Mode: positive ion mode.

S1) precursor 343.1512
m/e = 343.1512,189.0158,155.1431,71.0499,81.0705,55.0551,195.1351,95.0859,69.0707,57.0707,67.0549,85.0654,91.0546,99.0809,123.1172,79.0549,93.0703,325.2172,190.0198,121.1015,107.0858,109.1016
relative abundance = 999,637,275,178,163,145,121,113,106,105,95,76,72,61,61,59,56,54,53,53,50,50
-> Likely formula C18H24O5 ([M+Na]+, ion C18H24NaO5+). RT = 689 s.
Assigned peaks: 343.1512 = C18H24NaO5+ precursor; 189.0158 = C8H6NaO4+; 155.1431 = C10H19O+; 123.1172 = C9H15+; 121.1015 = C9H13+; 109.1016 = C8H13+; 107.0858 = C8H11+; 99.0809 = C6H11O+; 95.0859 = C7H11+; 93.0703 = C7H9+; 91.0546 = C7H7+; 85.0654 = C5H9O+; 81.0705 = C6H9+; 79.0549 = C6H7+; 71.0499 = C4H7O+; 69.0707 = C5H9+; 67.0549 = C5H7+; 57.0707 = C4H9+; 55.0551 = C4H7+

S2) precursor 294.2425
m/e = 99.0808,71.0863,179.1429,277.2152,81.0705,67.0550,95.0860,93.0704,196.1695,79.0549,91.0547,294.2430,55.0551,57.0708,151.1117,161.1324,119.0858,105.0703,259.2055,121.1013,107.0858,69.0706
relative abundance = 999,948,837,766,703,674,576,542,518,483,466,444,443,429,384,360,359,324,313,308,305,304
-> Tentatively the lipid FA 18:3;O amide (C18H31NO2, [M+H]+). RT = 702 s.
Assigned peaks: 294.2430 = C18H32NO2+ precursor; 259.2055 = C18H27O+; 196.1695 = C12H22NO+; 179.1429 = C12H19O+; 161.1324 = C12H17+; 151.1117 = C10H15O+; 121.1013 = C9H13+; 119.0858 = C9H11+; 107.0858 = C8H11+; 105.0703 = C8H9+; 99.0808 = C6H11O+; 95.0860 = C7H11+; 93.0704 = C7H9+; 91.0547 = C7H7+; 81.0705 = C6H9+; 79.0549 = C6H7+; 71.0863 = C5H11+; 69.0706 = C5H9+; 67.0550 = C5H7+; 57.0708 = C4H9+; 55.0551 = C4H7+

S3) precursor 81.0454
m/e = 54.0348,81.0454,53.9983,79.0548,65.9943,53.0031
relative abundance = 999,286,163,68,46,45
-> Neutral losses: HCN to 54.0348. Formula: undetermined. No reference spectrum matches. RT = 662 s

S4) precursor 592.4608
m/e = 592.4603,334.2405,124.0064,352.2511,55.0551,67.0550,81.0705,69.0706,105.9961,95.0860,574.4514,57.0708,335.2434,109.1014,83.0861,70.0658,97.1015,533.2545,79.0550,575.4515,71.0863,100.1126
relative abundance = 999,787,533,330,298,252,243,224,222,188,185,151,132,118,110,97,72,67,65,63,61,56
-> The ion is C32H66NO6S+. Likely class: Fatty Acyls. RT = 792 s.
Assigned peaks: 592.4603 = C32H66NO6S+ precursor; 574.4514 = C32H64NO5S+; 124.0064 = C2H6NO3S+; 109.1014 = C8H13+; 105.9961 = C2H4NO2S+; 100.1126 = C6H14N+; 97.1015 = C7H13+; 95.0860 = C7H11+; 83.0861 = C6H11+; 81.0705 = C6H9+; 79.0550 = C6H7+; 71.0863 = C5H11+; 70.0658 = C4H8N+; 69.0706 = C5H9+; 67.0550 = C5H7+; 57.0708 = C4H9+; 55.0551 = C4H7+

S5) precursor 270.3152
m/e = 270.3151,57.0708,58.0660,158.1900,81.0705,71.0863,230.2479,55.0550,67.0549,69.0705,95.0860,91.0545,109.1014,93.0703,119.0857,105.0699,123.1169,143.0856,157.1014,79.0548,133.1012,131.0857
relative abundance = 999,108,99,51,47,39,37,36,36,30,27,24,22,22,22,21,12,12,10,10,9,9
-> Best ion formula, uncertain: C18H40N+. RT = 694 s.
Assigned peaks: 270.3151 = C18H40N+ precursor; 158.1900 = C10H24N+; 71.0863 = C5H11+; 69.0705 = C5H9+; 58.0660 = C3H8N+; 57.0708 = C4H9+; 55.0550 = C4H7+

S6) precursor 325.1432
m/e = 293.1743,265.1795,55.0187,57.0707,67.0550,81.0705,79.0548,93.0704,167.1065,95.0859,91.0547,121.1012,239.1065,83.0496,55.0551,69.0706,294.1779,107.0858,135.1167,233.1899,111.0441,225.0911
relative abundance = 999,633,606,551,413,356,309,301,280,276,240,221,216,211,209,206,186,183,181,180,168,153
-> Best ion formula, uncertain: C20H21O4+. RT = 688 s.
Assigned peaks: 239.1065 = C16H15O2+; 225.0911 = C15H13O2+; 167.1065 = C10H15O2+; 135.1167 = C10H15+; 121.1012 = C9H13+; 111.0441 = C6H7O2+; 107.0858 = C8H11+; 95.0859 = C7H11+; 93.0704 = C7H9+; 91.0547 = C7H7+; 83.0496 = C5H7O+; 81.0705 = C6H9+; 79.0548 = C6H7+; 69.0706 = C5H9+; 67.0550 = C5H7+; 57.0707 = C4H9+; 55.0551 = C4H7+; 55.0187 = C3H3O+

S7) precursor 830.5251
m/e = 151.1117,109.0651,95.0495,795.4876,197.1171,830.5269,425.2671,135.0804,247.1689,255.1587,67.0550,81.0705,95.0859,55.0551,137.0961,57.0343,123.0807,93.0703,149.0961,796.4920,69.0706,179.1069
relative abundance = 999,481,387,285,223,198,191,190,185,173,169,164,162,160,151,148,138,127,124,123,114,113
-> Likely formula C43H72O14 ([M+NH4]+, ion C43H76NO14+). RT = 674 s.
Assigned peaks: 830.5269 = C43H76NO14+ precursor; 197.1171 = C11H17O3+; 179.1069 = C11H15O2+; 151.1117 = C10H15O+; 149.0961 = C10H13O+; 137.0961 = C9H13O+; 135.0804 = C9H11O+; 123.0807 = C8H11O+; 109.0651 = C7H9O+; 95.0859 = C7H11+; 95.0495 = C6H7O+; 93.0703 = C7H9+; 81.0705 = C6H9+; 69.0706 = C5H9+; 67.0550 = C5H7+; 57.0343 = C3H5O+; 55.0551 = C4H7+

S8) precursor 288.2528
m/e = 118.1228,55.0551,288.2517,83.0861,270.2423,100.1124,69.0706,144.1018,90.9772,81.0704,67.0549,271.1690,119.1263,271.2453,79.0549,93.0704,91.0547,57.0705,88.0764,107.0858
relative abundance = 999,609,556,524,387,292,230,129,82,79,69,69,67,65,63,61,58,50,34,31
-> Neutral losses: H2O to 270.2423. By mass alone: 144.1018 C7H14NO2+, 118.1228 C6H16NO+, 100.1124 C6H14N+, 83.0861 C6H11+, 81.0704 C6H9+, 79.0549 C6H7+, 67.0549 C5H7+. Formula: undetermined. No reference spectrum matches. RT = 668 s

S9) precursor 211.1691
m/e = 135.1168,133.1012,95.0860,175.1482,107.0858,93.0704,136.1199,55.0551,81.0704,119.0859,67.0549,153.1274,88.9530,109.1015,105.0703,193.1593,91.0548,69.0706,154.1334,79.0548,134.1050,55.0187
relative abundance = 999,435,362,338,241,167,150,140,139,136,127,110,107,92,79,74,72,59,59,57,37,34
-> Likely formula C13H22O2 ([M+H]+, ion C13H23O2+). RT = 605 s.
Assigned peaks: 193.1593 = C13H21O+; 175.1482 = C13H19+; 153.1274 = C10H17O+; 135.1168 = C10H15+; 133.1012 = C10H13+; 109.1015 = C8H13+; 107.0858 = C8H11+; 105.0703 = C8H9+; 95.0860 = C7H11+; 93.0704 = C7H9+; 91.0548 = C7H7+; 81.0704 = C6H9+; 79.0548 = C6H7+; 69.0706 = C5H9+; 67.0549 = C5H7+; 55.0551 = C4H7+

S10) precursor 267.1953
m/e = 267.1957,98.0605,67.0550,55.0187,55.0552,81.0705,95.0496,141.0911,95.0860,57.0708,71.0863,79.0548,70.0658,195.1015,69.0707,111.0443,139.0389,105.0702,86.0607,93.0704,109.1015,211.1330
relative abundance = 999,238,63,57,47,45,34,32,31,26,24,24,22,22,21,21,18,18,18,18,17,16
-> Likely formula C16H26O3 ([M+H]+, ion C16H27O3+). Likely class: Pyrans. RT = 707 s.
Possible structures for C16H26O3 [M+H]+ (probability): 12% 3-hexyl-4-hydroxy-6-pentyl-2H-pyran-2-one, CCCCCCc1c(O)cc(CCCCC)oc1=O; 88% none of these
Assigned peaks: 267.1957 = C16H27O3+ precursor; 211.1330 = C12H19O3+; 195.1015 = C11H15O3+; 141.0911 = C8H13O2+; 139.0389 = C7H7O3+; 111.0443 = C6H7O2+; 109.1015 = C8H13+; 105.0702 = C8H9+; 95.0860 = C7H11+; 95.0496 = C6H7O+; 93.0704 = C7H9+; 81.0705 = C6H9+; 79.0548 = C6H7+; 71.0863 = C5H11+; 69.0707 = C5H9+; 67.0550 = C5H7+; 57.0708 = C4H9+; 55.0552 = C4H7+; 55.0187 = C3H3O+

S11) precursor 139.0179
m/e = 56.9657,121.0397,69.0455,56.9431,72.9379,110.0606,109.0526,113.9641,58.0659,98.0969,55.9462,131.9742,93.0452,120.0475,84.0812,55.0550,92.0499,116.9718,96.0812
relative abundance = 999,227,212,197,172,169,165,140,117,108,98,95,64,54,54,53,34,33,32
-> Formula: undetermined. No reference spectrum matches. RT = 805 s

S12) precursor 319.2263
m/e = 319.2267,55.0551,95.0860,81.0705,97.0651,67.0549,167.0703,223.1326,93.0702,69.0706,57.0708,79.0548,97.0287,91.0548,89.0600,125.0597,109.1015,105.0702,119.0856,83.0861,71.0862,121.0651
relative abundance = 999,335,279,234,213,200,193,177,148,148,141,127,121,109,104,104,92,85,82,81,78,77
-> Likely formula C20H30O3 ([M+H]+, ion C20H31O3+). RT = 748 s.
Assigned peaks: 319.2267 = C20H31O3+ precursor; 223.1326 = C13H19O3+; 167.0703 = C9H11O3+; 125.0597 = C7H9O2+; 121.0651 = C8H9O+; 119.0856 = C9H11+; 109.1015 = C8H13+; 105.0702 = C8H9+; 97.0651 = C6H9O+; 97.0287 = C5H5O2+; 95.0860 = C7H11+; 93.0702 = C7H9+; 91.0548 = C7H7+; 83.0861 = C6H11+; 81.0705 = C6H9+; 79.0548 = C6H7+; 71.0862 = C5H11+; 69.0706 = C5H9+; 67.0549 = C5H7+; 57.0708 = C4H9+; 55.0551 = C4H7+

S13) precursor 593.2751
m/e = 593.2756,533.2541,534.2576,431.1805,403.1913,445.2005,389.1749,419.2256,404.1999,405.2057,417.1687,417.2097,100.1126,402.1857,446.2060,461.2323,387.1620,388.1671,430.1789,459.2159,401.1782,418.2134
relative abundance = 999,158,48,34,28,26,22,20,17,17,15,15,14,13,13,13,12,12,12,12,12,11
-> Best ion formula, uncertain: C35H37N4O5+. RT = 788 s

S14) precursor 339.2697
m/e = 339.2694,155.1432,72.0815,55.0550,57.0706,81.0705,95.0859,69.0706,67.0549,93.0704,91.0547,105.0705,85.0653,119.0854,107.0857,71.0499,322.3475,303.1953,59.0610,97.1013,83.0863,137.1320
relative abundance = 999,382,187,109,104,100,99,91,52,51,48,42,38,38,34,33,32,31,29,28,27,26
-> By mass alone: 155.1432 C10H19O+, 119.0854 C9H11+, 107.0857 C8H11+, 105.0705 C8H9+, 97.1013 C7H13+, 95.0859 C7H11+, 93.0704 C7H9+, 91.0547 C7H7+, 85.0653 C5H9O+, 81.0705 C6H9+, 72.0815 C4H10N+, 67.0549 C5H7+, 59.0610 C2H7N2+. Formula: undetermined. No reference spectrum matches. RT = 684 s

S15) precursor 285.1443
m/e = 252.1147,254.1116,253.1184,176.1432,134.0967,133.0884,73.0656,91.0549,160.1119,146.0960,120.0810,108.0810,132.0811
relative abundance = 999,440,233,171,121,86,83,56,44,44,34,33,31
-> Metolachlor, CCc1cccc(C)c1N(C(=O)CCl)C(C)COC; C15H22ClNO2, [M+H]+. No standard was run. Likely class: Benzene and substituted derivatives. The selected precursor is its M+1 isotope peak. RT = 700 s

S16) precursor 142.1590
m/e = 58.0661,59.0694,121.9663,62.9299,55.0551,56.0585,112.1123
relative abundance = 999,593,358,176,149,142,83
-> The ion is C9H20N+. This scan alone may not settle the call. Some main peaks are unassigned, so the spectrum may be mixed. RT = 801 s

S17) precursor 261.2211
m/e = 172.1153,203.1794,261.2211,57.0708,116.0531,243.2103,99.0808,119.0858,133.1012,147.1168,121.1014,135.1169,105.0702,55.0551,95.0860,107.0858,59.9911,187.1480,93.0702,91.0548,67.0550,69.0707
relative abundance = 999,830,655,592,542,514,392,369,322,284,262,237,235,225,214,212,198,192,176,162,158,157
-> The ion is C18H29O+. RT = 716 s.
Assigned peaks: 261.2211 = C18H29O+ precursor; 203.1794 = C15H23+; 187.1480 = C14H19+; 147.1168 = C11H15+; 135.1169 = C10H15+; 133.1012 = C10H13+; 121.1014 = C9H13+; 119.0858 = C9H11+; 107.0858 = C8H11+; 105.0702 = C8H9+; 99.0808 = C6H11O+; 95.0860 = C7H11+; 93.0702 = C7H9+; 91.0548 = C7H7+; 69.0707 = C5H9+; 67.0550 = C5H7+; 57.0708 = C4H9+; 55.0551 = C4H7+

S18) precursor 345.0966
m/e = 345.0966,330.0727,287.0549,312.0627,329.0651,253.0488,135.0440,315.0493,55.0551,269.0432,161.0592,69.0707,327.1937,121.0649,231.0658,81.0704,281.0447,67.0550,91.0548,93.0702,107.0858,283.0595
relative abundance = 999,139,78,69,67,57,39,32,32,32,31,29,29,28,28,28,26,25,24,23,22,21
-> The ion is C18H17O7+. Likely class: Flavonoids. RT = 683 s.
Assigned peaks: 345.0966 = C18H17O7+ precursor; 312.0627 = C17H12O6+•; 287.0549 = C15H11O6+; 281.0447 = C16H9O5+; 231.0658 = C13H11O4+; 161.0592 = C10H9O2+; 135.0440 = C8H7O2+; 121.0649 = C8H9O+; 107.0858 = C8H11+; 93.0702 = C7H9+; 91.0548 = C7H7+; 81.0704 = C6H9+; 69.0707 = C5H9+; 67.0550 = C5H7+; 55.0551 = C4H7+

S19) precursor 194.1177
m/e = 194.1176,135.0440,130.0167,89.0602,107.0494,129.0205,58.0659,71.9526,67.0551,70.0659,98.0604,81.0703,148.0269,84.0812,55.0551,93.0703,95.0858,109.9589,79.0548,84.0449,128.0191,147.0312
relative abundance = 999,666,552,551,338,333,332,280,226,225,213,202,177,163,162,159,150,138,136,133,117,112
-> Likely formula C11H15NO2 ([M+H]+, ion C11H16NO2+). RT = 810 s.
Assigned peaks: 194.1176 = C11H16NO2+ precursor; 135.0440 = C8H7O2+; 107.0494 = C7H7O+; 98.0604 = C5H8NO+; 95.0858 = C7H11+; 93.0703 = C7H9+; 84.0812 = C5H10N+; 84.0449 = C4H6NO+; 81.0703 = C6H9+; 79.0548 = C6H7+; 70.0659 = C4H8N+; 67.0551 = C5H7+; 58.0659 = C3H8N+; 55.0551 = C4H7+

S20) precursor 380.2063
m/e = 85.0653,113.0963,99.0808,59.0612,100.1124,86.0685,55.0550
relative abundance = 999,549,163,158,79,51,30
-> Best ion formula, uncertain: C20H30NO6+. RT = 667 s.
Assigned peaks: 113.0963 = C7H13O+; 99.0808 = C6H11O+; 85.0653 = C5H9O+

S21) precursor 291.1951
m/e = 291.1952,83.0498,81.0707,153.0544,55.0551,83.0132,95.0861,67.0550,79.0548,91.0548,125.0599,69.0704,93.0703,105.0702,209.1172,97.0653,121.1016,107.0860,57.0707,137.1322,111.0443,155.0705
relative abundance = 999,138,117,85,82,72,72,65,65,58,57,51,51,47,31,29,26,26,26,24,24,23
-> Likely formula C18H26O3 ([M+H]+, ion C18H27O3+). RT = 727 s.
Assigned peaks: 291.1952 = C18H27O3+ precursor; 209.1172 = C12H17O3+; 155.0705 = C8H11O3+; 153.0544 = C8H9O3+; 137.1322 = C10H17+; 125.0599 = C7H9O2+; 121.1016 = C9H13+; 111.0443 = C6H7O2+; 107.0860 = C8H11+; 105.0702 = C8H9+; 97.0653 = C6H9O+; 95.0861 = C7H11+; 93.0703 = C7H9+; 91.0548 = C7H7+; 83.0498 = C5H7O+; 83.0132 = C4H3O2+; 81.0707 = C6H9+; 79.0548 = C6H7+; 69.0704 = C5H9+; 67.0550 = C5H7+; 57.0707 = C4H9+; 55.0551 = C4H7+

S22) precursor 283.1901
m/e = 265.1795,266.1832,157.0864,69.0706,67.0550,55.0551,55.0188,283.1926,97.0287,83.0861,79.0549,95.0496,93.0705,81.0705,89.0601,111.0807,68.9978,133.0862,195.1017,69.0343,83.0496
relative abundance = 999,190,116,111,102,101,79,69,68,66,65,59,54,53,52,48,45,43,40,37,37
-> Likely formula C16H26O4 ([M+H]+, ion C16H27O4+). RT = 608 s

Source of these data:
Species named by the depositors: Water
Study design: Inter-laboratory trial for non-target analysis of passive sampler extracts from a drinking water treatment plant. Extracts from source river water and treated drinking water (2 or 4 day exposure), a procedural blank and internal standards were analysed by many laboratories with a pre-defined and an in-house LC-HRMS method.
Material: river water passive sampler extract
Method: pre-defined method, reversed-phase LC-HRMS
Keywords: Network
